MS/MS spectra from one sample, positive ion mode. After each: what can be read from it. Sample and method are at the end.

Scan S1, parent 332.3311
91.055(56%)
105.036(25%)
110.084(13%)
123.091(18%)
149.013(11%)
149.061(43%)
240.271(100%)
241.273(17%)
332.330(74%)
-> The ion is C23H42N+. A better scan would help confirm this. Retention time: 7.6 min.

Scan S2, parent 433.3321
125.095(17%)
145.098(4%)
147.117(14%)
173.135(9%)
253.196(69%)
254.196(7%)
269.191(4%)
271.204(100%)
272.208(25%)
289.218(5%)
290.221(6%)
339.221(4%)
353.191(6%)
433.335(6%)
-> Tentative composition C27H45O4+. This spectrum alone may not be enough to confirm it. Retention time: 7.6 min.

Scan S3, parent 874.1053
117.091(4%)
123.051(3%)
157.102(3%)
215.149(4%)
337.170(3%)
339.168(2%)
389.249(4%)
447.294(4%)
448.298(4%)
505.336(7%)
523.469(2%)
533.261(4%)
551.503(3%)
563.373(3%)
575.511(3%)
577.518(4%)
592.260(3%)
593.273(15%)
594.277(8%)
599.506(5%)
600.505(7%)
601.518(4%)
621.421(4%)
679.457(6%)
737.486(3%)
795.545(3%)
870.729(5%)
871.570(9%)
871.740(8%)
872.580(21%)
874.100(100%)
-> By mass alone: 157.102 C12H13+, 117.091 C6H13O2+. No formula scored well. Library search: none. Retention time: 10.7 min.

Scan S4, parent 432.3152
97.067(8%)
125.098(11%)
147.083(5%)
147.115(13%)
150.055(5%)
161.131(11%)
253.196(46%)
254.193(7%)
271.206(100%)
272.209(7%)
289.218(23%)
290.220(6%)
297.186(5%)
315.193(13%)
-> The ion is C23H46NO4S+. A better scan would help confirm this. Some main peaks are unassigned, so the spectrum may be mixed. Retention time: 7.5 min.

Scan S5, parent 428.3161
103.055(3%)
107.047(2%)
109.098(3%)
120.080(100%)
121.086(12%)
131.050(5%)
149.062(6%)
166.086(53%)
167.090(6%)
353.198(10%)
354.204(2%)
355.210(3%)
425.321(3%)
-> Likely formula C27H41NO3 ([M+H]+, ion C27H42NO3+). Class: Carboxylic acids and derivatives. Confidence 0.98. Retention time: 7.5 min.
Peak formulas, by exact mass: 166.086 = C9H12NO2+; 131.050 = C9H7O+; 120.080 = C8H10N+

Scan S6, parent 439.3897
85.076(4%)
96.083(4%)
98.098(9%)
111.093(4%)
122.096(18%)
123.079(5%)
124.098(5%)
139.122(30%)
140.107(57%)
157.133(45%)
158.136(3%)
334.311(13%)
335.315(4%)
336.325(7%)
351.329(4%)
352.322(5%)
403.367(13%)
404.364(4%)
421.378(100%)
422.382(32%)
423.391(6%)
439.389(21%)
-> Likely formula C26H50N2O3 ([M+H]+, ion C26H51N2O3+). Confidence 0.78. Retention time: 7.8 min.
Peak formulas, by exact mass: 439.389 = precursor; 421.378 = C26H49N2O2+ loss of H2O; 352.322 = C22H42NO2+ loss of C4H9NO; 334.311 = C22H40NO+; 157.133 = C8H17N2O+; 140.107 = C8H14NO+; 139.122 = C8H15N2+; 122.096 = C8H12N+

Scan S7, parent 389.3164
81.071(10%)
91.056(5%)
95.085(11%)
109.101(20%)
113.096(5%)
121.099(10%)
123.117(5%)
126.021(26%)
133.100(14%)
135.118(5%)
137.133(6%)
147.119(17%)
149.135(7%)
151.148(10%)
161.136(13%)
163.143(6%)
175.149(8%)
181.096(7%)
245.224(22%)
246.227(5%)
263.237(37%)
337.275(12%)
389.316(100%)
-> Tentative composition C24H41N2O2+. Retention time: 6.9 min.

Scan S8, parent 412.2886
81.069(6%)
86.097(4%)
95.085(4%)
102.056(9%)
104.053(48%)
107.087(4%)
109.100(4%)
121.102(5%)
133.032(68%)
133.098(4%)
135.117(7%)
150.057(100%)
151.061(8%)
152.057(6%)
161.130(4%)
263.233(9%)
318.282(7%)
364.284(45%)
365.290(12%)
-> Likely formula C23H41NO3S ([M+H]+, ion C23H42NO3S+). Class: Carboxylic acids and derivatives. Confidence 0.99. Retention time: 7.2 min.
Peak formulas, by exact mass: 364.284 = C22H38NO3+ loss of CH4S; 135.117 = C10H15+; 133.032 = C5H9O2S+; 107.087 = C8H11+; 104.053 = C4H10NS+; 102.056 = C4H8NO2+; 81.069 = C6H9+

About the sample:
Source given for the study: food metagenome
Mass spectrometer: maXis
Preparation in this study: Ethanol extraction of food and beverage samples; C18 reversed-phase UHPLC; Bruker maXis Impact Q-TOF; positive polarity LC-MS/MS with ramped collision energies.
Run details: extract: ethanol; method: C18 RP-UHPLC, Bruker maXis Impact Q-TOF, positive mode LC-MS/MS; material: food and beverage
Project: Global Foodomics dataset 3500
